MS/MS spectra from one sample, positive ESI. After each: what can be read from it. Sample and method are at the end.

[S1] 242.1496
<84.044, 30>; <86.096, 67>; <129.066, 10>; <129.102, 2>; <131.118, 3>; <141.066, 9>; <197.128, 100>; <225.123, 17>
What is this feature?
[M+H]+ of C11H19N3O3; a weak lead is CC(C)CC1NC(=O)C(CCC(N)=O)NC1=O or something close to it. Class: Carboxylic acids and derivatives. (p = 0.63). Retention 1.4 min.
Possible structures for C11H19N3O3 [M+H]+ (probability): CC(C)CC1NC(=O)C(CCC(N)=O)NC1=O 0.63; 3-(5-butan-2-yl-3,6-dioxopiperazin-2-yl)propanamide, CCC(C)C1NC(=O)C(CCC(N)=O)NC1=O (in silico) 0.03; none of these 0.34
Peak formulas, by exact mass: m/z 225.123 C11H17N2O3+ (loss of NH3); m/z 197.128 C10H17N2O2+ (loss of CH3NO); m/z 141.066 C6H9N2O2+; m/z 129.066 C5H9N2O2+; m/z 86.096 C5H12N+; m/z 84.044 C4H6NO+

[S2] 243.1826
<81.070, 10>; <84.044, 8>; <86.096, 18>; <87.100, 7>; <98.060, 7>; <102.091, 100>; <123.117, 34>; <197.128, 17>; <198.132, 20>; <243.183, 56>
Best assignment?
Fragments with one fitting formula: 123.117 C9H15+, 102.091 C5H12NO+, 98.060 C5H8NO+, 86.096 C5H12N+, 84.044 C4H6NO+, 81.070 C6H9+. Possible markers: 86.096 (leucine or isoleucine immonium). Formula: undetermined. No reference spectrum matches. Retention 1.4 min.

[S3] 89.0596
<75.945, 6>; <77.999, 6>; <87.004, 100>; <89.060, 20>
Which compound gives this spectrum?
Best ion formula, uncertain: C4H9O2+. A better scan would help confirm this. Retention 1.5 min.

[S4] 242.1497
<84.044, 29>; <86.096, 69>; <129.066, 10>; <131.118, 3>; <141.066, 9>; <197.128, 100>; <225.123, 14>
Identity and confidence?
[M+H]+ of C11H19N3O3; a weak lead is CC(C)CC1NC(=O)C(CCC(N)=O)NC1=O or something close to it. Class: Carboxylic acids and derivatives. (p = 0.63). Retention 1.5 min.
Possible structures for C11H19N3O3 [M+H]+ (probability): CC(C)CC1NC(=O)C(CCC(N)=O)NC1=O 0.63; 3-(5-butan-2-yl-3,6-dioxopiperazin-2-yl)propanamide, CCC(C)C1NC(=O)C(CCC(N)=O)NC1=O (in silico) 0.03; none of these 0.34
Peak formulas, by exact mass: m/z 225.123 C11H17N2O3+ (loss of NH3); m/z 197.128 C10H17N2O2+ (loss of CH3NO); m/z 141.066 C6H9N2O2+; m/z 129.066 C5H9N2O2+; m/z 86.096 C5H12N+; m/z 84.044 C4H6NO+

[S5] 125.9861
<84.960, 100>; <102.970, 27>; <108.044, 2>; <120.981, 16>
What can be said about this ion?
Likely calcium adduct ion: CaC3H4NO2+. (p = 0.65). Retention 1.6 min.

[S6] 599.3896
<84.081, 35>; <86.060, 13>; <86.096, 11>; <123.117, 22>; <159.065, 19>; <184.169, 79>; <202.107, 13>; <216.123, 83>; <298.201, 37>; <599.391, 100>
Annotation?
Best ion formula, uncertain: C31H55N2O9+. (p = 0.67). Retention 1.9 min.
Peak formulas, by exact mass: m/z 599.391 precursor; m/z 298.201 C16H28NO4+; m/z 216.123 C10H18NO4+; m/z 202.107 C9H16NO4+; m/z 184.169 C11H22NO+; m/z 159.065 C7H11O4+; m/z 123.117 C9H15+; m/z 86.096 C5H12N+; m/z 86.060 C4H8NO+; m/z 84.081 C5H10N+

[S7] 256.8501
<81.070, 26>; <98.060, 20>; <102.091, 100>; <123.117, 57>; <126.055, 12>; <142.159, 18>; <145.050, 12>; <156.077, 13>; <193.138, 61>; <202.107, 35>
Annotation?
Formula: undetermined. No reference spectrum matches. Retention 1.9 min.

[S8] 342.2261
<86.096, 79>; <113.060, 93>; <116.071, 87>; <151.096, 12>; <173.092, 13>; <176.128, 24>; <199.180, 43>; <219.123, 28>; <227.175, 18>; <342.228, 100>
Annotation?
Ranked ion formulas (unconfirmed): C18H32NO5+ (77% of fragment height). Assuming C18H32NO5+: fragment formulas: 219.123 C10H19O5+, 176.128 C8H18NO3+, 151.096 C6H15O4+, 113.060 C6H9O2+. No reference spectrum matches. Retention 2.0 min.

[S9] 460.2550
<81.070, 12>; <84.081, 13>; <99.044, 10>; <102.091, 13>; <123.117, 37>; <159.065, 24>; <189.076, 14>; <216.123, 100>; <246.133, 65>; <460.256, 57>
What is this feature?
Best ion formula, uncertain: C22H38NO9+. (p = 0.87). Retention 2.1 min.
Peak formulas, by exact mass: m/z 460.256 precursor; m/z 246.133 C11H20NO5+; m/z 216.123 C10H18NO4+; m/z 189.076 C8H13O5+; m/z 159.065 C7H11O4+; m/z 123.117 C9H15+; m/z 102.091 C5H12NO+; m/z 99.044 C5H7O2+; m/z 84.081 C5H10N+; m/z 81.070 C6H9+

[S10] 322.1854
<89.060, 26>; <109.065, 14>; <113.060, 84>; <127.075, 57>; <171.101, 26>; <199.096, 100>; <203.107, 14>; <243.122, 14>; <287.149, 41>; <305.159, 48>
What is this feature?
Ion C14H28NO7+, likely [M+NH4]+ of C14H24O7; structure open. (p = 0.80). Retention 2.5 min.
Peak formulas, by exact mass: m/z 305.159 C14H25O7+ (loss of NH3); m/z 287.149 C14H23O6+ (loss of H2O + NH3); m/z 243.122 C12H19O5+ (loss of C2H9NO2); m/z 203.107 C13H15O2+; m/z 171.101 C9H15O3+; m/z 127.075 C7H11O2+; m/z 113.060 C6H9O2+; m/z 109.065 C7H9O+; m/z 89.060 C4H9O2+

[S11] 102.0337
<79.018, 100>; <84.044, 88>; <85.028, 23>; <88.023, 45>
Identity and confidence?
Formula: undetermined. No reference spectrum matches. Retention 2.5 min.

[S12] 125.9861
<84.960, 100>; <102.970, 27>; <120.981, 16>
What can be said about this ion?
Likely calcium adduct ion: CaC3H4NO2+. (p = 0.65). Retention 2.6 min.

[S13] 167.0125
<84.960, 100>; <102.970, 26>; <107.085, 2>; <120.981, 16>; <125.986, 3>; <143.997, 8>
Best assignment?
Reads as inorganic or metal-containing ion. (p = 0.80). Retention 2.7 min.

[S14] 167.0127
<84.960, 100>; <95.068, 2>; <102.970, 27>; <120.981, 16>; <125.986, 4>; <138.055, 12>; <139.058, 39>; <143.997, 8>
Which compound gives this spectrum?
Reads as inorganic or metal-containing ion. (p = 0.80). Retention 2.9 min.

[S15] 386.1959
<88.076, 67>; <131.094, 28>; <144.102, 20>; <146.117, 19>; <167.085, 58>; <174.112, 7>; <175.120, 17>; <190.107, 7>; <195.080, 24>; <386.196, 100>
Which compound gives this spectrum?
Best ion formula, uncertain: C22H28NO5+. (p = 0.87). Retention 2.9 min.
Peak formulas, by exact mass: m/z 386.196 precursor; m/z 195.080 C14H11O+; m/z 190.107 C8H16NO4+; m/z 174.112 C8H16NO3+; m/z 167.085 C13H11+; m/z 146.117 C7H16NO2+; m/z 144.102 C7H14NO2+; m/z 88.076 C4H10NO+

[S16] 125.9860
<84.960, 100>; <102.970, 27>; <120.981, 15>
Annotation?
Likely calcium adduct ion: CaC3H4NO2+. (p = 0.65). Retention 3.0 min.

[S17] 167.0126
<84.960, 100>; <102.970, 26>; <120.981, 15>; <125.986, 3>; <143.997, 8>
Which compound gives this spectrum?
Reads as inorganic or metal-containing ion. (p = 0.80). Retention 3.0 min.

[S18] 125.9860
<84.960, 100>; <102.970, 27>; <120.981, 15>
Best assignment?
Likely calcium adduct ion: CaC3H4NO2+. (p = 0.65). Retention 3.1 min.

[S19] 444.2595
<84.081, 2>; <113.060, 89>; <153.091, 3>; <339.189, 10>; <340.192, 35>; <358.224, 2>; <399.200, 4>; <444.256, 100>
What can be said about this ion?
Fragments with one fitting formula: 113.060 C6H9O2+. Ranked ion formulas (unconfirmed): C22H38NO8+ (88% of fragment height); C23H42NO3S2+ (96% of fragment height). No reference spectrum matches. Retention 3.1 min.

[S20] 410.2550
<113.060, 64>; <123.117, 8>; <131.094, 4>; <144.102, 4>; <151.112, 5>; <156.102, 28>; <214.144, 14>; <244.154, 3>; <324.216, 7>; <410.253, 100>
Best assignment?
Best ion formula, uncertain: C22H36NO6+. (p = 0.81). Retention 3.2 min.
Peak formulas, by exact mass: m/z 410.253 precursor; m/z 324.216 C18H30NO4+ (loss of C4H6O2); m/z 244.154 C12H22NO4+; m/z 214.144 C11H20NO3+; m/z 156.102 C8H14NO2+; m/z 151.112 C10H15O+; m/z 144.102 C7H14NO2+; m/z 123.117 C9H15+; m/z 113.060 C6H9O2+

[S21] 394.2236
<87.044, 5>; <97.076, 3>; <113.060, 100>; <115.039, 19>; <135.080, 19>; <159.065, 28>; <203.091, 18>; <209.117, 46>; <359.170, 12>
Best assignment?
[M+NH4]+ of C21H28O6; a weak lead is Bisphenol A bis(2,3-dihydroxypropyl) ether, CC(C)(c1ccc(OCC(O)CO)cc1)c1ccc(OCC(O)CO)cc1 or something close to it. (p = 0.54). Retention 3.2 min.
Possible structures for C21H28O6 [M+NH4]+ (probability): Bisphenol A bis(2,3-dihydroxypropyl) ether, CC(C)(c1ccc(OCC(O)CO)cc1)c1ccc(OCC(O)CO)cc1 0.31; none of these 0.69
Peak formulas, by exact mass: m/z 209.117 C12H17O3+; m/z 203.091 C9H15O5+; m/z 159.065 C7H11O4+; m/z 135.080 C9H11O+; m/z 115.039 C5H7O3+; m/z 113.060 C6H9O2+; m/z 87.044 C4H7O2+

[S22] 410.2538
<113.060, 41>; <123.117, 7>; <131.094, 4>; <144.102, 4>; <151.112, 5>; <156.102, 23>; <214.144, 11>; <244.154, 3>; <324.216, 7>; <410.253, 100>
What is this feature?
Best ion formula, uncertain: C22H36NO6+. (p = 0.81). Retention 3.2 min.
Peak formulas, by exact mass: m/z 410.253 precursor; m/z 324.216 C18H30NO4+ (loss of C4H6O2); m/z 244.154 C12H22NO4+; m/z 214.144 C11H20NO3+; m/z 156.102 C8H14NO2+; m/z 151.112 C10H15O+; m/z 144.102 C7H14NO2+; m/z 123.117 C9H15+; m/z 113.060 C6H9O2+

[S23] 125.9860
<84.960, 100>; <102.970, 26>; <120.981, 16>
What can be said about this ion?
Likely calcium adduct ion: CaC3H4NO2+. (p = 0.65). Retention 3.3 min.

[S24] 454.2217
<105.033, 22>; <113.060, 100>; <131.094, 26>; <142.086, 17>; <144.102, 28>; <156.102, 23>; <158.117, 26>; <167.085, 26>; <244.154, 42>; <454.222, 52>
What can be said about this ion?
Best ion formula, uncertain: C26H32NO6+. (p = 0.78). Retention 3.4 min.
Peak formulas, by exact mass: m/z 454.222 precursor; m/z 244.154 C12H22NO4+; m/z 167.085 C13H11+; m/z 158.117 C8H16NO2+; m/z 156.102 C8H14NO2+; m/z 144.102 C7H14NO2+; m/z 142.086 C7H12NO2+; m/z 113.060 C6H9O2+; m/z 105.033 C7H5O+

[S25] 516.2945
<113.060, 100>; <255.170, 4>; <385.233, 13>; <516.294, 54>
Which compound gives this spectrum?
Best ion formula, uncertain: C29H42NO7+. (p = 0.65). Retention 3.5 min.
Peak formulas, by exact mass: m/z 516.294 precursor; m/z 113.060 C6H9O2+

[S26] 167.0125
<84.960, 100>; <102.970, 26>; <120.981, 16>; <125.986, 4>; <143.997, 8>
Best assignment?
Reads as inorganic or metal-containing ion. (p = 0.80). Retention 3.5 min.

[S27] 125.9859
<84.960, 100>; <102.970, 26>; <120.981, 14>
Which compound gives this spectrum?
Likely calcium adduct ion: CaC3H4NO2+. (p = 0.65). Retention 3.5 min.

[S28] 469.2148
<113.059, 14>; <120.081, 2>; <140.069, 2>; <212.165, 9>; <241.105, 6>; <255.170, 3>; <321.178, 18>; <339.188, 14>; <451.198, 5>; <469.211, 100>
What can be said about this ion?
Fragments with one fitting formula: 120.081 C8H10N+. Formula: undetermined. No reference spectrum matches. Retention 3.6 min.

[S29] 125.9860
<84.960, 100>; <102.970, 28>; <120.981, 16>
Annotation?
Likely calcium adduct ion: CaC3H4NO2+. (p = 0.65). Retention 3.7 min.

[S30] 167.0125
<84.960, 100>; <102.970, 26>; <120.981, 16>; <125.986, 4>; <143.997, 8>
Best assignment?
Reads as inorganic or metal-containing ion. (p = 0.80). Retention 3.7 min.

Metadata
Source: Homo sapiens
Mass spectrometer: Q Exactive
Study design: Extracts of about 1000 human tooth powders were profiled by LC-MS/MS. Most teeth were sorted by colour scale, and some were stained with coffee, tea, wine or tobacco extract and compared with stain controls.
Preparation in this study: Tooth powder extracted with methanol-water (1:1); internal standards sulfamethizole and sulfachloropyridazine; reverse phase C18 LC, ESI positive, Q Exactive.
Sample metadata: method: C18 reverse phase, ESI positive, Q Exactive; material: tooth powder; clinical group: no disease reported; extract: methanol-water (1:1)
Title: phase2 1000 teeth
Repository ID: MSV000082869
